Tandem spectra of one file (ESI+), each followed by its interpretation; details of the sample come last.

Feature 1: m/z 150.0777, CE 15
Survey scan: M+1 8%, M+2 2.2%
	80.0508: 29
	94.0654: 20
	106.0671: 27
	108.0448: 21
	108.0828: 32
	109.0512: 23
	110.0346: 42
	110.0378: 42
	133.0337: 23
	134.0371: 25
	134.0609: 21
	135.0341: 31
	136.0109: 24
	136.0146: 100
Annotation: Best ion formula, uncertain: C6H8N5+. The call may need more than this one scan. Some main peaks are unassigned, so the spectrum may be mixed. RT 1.0 min.

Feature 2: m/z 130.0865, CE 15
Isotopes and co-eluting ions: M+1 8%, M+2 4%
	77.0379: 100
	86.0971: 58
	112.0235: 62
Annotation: Neutral losses: CO2 to 86.0971. Composition C6H12NO2+; not identified further. Estimated probability 0.98. RT 1.2 min.

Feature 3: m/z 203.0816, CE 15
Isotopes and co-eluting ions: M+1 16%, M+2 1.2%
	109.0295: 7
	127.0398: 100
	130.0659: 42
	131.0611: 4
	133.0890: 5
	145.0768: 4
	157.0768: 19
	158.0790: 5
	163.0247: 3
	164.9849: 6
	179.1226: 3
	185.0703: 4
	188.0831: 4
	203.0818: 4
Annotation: Neutral losses: CH2O2 to 157.0768. Best ion formula, uncertain: C11H11N2O2+. Some main peaks are unassigned, so the spectrum may be mixed. RT 1.5 min.

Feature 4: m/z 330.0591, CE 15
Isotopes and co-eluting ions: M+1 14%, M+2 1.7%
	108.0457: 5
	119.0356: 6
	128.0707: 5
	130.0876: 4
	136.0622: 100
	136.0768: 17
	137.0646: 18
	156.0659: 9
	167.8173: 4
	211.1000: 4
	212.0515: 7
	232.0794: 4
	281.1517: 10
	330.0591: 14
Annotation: Best ion formula, uncertain: C10H13N5O6P+. Estimated probability 0.68. RT 1.3 min.

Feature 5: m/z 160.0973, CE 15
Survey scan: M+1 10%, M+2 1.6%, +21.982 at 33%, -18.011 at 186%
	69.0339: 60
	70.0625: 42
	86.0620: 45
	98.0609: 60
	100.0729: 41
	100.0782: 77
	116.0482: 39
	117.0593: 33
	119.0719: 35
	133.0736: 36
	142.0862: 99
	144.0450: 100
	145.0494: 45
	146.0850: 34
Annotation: Neutral losses: H2O to 142.0862, C3H9NO2 to 69.0339. Best ion formula, uncertain: C7H14NO3+. Some main peaks are unassigned, so the spectrum may be mixed. RT 1.5 min.

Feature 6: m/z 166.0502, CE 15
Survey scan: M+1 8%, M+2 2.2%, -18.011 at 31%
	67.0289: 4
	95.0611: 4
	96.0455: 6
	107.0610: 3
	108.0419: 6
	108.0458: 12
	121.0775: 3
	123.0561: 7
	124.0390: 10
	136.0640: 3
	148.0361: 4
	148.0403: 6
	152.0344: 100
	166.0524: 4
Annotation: Neutral losses: C2H2O to 124.0390. Ion C8H8NO3+, likely [M+H]+ of C8H7NO3; structure open. Estimated probability 0.71. RT 1.4 min.
Possible structures for C8H7NO3 [M+H]+ (probability): methyl 6-formylpyridine-2-carboxylate, COC(=O)c1cccc(C=O)n1, p=0.15; 4-methoxyfuro[3,2-c]pyridin-3-one, COc1nccc2c1C(=O)CO2, p=0.13; 5-acetyl-6-iminocyclohex-2-ene-1,4-dione, CC(=O)C1C(=N)C(=O)C=CC1=O, p=0.05; other, p=0.67

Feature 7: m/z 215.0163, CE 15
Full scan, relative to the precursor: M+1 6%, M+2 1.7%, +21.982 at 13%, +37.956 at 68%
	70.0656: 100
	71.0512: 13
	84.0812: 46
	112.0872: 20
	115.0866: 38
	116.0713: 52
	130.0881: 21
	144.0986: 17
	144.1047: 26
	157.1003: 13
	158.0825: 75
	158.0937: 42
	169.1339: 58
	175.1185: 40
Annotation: Unassigned. RT 0.8 min.

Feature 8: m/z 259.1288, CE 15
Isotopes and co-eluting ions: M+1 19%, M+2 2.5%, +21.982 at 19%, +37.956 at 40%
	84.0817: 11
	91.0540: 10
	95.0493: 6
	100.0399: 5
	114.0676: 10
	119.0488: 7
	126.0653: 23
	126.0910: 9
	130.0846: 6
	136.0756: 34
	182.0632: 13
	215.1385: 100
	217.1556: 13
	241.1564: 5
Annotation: Neutral losses: CO2 to 215.1385. Small ions: 84.0817 C5H10N+. Formula candidates: C11H19N2O5+ 0.69. Top candidate: [M+H]+ of C11H18N2O5. RT 0.9 min.

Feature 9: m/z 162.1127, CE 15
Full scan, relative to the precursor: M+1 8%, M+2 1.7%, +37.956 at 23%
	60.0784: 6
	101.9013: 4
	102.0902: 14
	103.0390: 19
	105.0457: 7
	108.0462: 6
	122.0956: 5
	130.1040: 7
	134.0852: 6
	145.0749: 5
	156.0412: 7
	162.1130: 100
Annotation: Neutral losses: C3H9N to 103.0390. Composition C7H16NO3+; not identified further. RT 0.8 min.

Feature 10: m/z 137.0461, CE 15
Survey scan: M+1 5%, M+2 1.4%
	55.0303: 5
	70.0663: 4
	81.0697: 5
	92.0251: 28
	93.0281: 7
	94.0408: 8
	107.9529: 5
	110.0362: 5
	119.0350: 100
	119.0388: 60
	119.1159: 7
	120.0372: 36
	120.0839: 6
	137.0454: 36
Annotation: Neutral losses: H2O to 119.0350, CH3NO to 92.0251. Ion C5H5N4O+, likely [M+H]+ of C5H4N4O; structure open. Estimated probability 0.83. RT 1.2 min.
Possible structures for C5H4N4O [M+H]+ (probability): 8H-purin-2-ol, Oc1ncc2c(n1)=NCN=2, p=0.16; Allopurinol, Oc1ncnc2n[nH]cc12, p=0.05; Hypoxanthine, Oc1ncnc2nc[nH]c12, p=0.04; other, p=0.75

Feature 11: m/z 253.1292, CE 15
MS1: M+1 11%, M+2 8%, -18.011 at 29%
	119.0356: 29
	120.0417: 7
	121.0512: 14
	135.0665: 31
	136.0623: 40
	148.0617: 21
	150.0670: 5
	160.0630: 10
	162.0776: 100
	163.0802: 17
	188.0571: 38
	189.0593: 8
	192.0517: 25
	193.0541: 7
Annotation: Best ion formula, uncertain: C11H17N4O3+. This ion alone may not settle the call. RT 1.1 min.

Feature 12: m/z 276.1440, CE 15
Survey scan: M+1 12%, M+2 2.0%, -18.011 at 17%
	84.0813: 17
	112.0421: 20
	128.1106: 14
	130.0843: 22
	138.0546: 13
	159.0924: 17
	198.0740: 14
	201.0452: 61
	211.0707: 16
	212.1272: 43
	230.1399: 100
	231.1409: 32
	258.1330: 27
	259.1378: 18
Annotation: Neutral losses: H2O to 258.1330, CH2O2 to 230.1399, CH2O2 + H2O to 212.1272. Best ion formula, uncertain: C12H22NO6+. RT 1.4 min.

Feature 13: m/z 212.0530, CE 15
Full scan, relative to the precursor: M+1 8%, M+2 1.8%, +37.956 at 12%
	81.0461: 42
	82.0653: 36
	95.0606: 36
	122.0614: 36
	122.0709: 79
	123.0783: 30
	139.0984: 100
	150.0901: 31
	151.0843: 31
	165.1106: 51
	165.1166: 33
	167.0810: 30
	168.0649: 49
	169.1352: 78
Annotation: Neutral losses: CO2 to 168.0649. RT 1.0 min.

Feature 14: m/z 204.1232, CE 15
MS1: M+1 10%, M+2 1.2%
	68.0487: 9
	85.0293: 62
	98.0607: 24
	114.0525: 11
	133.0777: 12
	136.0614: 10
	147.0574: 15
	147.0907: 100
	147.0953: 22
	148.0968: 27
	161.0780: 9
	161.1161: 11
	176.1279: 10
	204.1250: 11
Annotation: Neutral losses: CO to 176.1279, C5H8 to 136.0614. Best ion formula, uncertain: C9H18NO4+. Estimated probability 0.67. RT 0.9 min.

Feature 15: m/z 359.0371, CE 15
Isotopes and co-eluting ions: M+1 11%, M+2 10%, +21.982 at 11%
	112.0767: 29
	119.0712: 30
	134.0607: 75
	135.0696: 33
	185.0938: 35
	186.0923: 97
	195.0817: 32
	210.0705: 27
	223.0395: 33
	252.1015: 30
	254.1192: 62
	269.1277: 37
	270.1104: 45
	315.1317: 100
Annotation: Small ions: 119.0712 C5H11O3+. RT 1.4 min.

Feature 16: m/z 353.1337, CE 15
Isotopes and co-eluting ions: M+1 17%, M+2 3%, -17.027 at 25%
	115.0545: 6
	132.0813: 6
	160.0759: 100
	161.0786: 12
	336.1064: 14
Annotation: Neutral losses: NH3 to 336.1064. [M+H]+ of C16H20N2O7; a weak lead is Serotonin glucuronide, NCCc1c[nH]c2ccc(OC3OC(C(=O)O)C(O)C(O)C3O)cc12 or something close to it. Estimated probability 0.63. RT 1.1 min.
Possible structures for C16H20N2O7 [M+H]+ (probability): Serotonin glucuronide, NCCc1c[nH]c2ccc(OC3OC(C(=O)O)C(O)C(O)C3O)cc12, p=0.21; other, p=0.79

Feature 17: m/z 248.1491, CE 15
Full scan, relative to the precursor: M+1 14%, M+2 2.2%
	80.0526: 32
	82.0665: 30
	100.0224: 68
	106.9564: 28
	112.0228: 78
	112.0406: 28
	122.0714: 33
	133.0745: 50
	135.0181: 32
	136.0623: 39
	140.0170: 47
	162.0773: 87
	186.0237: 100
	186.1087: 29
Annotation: Small ions: 82.0665 C5H8N+. RT 1.2 min.

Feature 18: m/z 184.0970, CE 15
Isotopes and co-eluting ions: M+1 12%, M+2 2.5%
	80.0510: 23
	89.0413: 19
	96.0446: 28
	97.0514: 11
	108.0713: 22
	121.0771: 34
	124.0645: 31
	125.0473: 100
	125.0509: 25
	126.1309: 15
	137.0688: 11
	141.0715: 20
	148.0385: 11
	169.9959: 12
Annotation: Best ion formula, uncertain: C9H14NO3+. Some main peaks are unassigned, so the spectrum may be mixed. RT 1.5 min.

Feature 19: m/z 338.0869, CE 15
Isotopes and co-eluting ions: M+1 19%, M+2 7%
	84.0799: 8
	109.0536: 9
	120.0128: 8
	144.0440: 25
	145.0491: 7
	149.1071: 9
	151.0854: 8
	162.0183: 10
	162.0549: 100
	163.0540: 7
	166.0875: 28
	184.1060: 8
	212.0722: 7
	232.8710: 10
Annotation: Neutral losses: C6H8O6 to 162.0549. Small ions: 84.0799 C5H10N+. RT 1.6 min.

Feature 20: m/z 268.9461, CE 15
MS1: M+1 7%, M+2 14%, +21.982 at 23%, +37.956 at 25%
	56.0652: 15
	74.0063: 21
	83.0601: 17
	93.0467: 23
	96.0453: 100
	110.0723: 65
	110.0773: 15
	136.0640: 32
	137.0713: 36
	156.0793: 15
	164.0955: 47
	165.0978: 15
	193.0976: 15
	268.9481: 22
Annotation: Unknown. RT 0.8 min.

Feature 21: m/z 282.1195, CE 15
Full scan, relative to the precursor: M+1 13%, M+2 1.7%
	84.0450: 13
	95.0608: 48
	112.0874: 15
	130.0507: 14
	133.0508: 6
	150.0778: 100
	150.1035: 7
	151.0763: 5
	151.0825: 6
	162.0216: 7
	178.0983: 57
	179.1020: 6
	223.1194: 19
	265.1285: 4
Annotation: Neutral losses: C5H8O4 to 150.0778. Best ion formula, uncertain: C11H16N5O4+. Estimated probability 0.86. RT 0.9 min.

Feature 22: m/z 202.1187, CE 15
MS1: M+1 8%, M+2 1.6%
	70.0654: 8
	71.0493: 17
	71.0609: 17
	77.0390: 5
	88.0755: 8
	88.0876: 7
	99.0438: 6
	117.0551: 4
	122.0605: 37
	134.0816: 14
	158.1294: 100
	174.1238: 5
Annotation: Neutral losses: CO2 to 158.1294. Best ion formula, uncertain: C8H16N3O3+. Estimated probability 0.85. RT 1.0 min.

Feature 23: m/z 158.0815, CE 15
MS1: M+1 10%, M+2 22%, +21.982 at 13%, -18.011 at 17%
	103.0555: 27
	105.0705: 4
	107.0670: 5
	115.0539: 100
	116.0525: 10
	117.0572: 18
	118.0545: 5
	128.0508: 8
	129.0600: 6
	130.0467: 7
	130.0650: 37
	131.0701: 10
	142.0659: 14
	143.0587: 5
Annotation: Best ion formula, uncertain: C7H12NO3+. This ion alone may not settle the call. Some main peaks are unassigned, so the spectrum may be mixed. RT 1.4 min.

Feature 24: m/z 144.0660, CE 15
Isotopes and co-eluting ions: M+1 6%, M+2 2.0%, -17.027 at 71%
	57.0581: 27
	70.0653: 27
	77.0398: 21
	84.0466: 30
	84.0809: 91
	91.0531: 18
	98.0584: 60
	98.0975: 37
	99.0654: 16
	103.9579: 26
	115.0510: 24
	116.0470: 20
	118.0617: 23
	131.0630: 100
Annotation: Neutral losses: C2H2O3 to 70.0653. Best ion formula, uncertain: C6H10NO3+. RT 1.6 min.

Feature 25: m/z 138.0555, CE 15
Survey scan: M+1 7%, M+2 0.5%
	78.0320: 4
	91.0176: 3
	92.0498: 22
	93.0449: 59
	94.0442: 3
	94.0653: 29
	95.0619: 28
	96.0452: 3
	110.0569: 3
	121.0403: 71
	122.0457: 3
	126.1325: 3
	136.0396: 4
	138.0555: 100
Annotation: Neutral losses: CO2 to 94.0653, CH2O2 to 92.0498. Composition C7H8NO2+; not identified further. Some main peaks are unassigned, so the spectrum may be mixed. RT 0.8 min.

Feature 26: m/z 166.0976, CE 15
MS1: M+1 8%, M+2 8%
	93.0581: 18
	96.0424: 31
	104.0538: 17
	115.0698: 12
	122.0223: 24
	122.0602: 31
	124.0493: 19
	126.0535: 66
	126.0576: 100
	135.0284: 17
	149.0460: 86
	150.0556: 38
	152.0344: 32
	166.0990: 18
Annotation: Best ion formula, uncertain: C8H12N3O+. The call may need more than this one scan. Some main peaks are unassigned, so the spectrum may be mixed. RT 1.1 min.

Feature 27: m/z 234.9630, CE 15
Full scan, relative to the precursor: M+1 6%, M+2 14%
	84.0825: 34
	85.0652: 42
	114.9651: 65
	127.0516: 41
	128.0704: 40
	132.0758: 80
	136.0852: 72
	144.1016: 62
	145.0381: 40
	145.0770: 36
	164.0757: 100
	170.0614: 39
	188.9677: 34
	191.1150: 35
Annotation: Not annotated. RT 0.8 min.

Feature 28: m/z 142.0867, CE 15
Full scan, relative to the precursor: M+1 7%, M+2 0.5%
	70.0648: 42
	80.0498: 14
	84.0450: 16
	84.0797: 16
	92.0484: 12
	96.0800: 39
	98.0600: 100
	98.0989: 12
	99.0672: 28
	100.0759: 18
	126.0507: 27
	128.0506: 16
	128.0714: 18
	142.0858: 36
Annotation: Neutral losses: C2H2O to 100.0759. Best ion formula, uncertain: C7H12NO2+. Estimated probability 0.90. RT 1.5 min.

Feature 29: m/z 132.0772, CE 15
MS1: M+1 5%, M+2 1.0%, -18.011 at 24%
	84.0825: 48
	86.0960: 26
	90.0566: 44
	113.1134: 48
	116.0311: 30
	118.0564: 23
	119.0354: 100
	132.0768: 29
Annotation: Small ions: 90.0566 C3H8NO2+. RT 0.9 min.

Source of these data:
MS platform: Waters SYNAPT G2-S
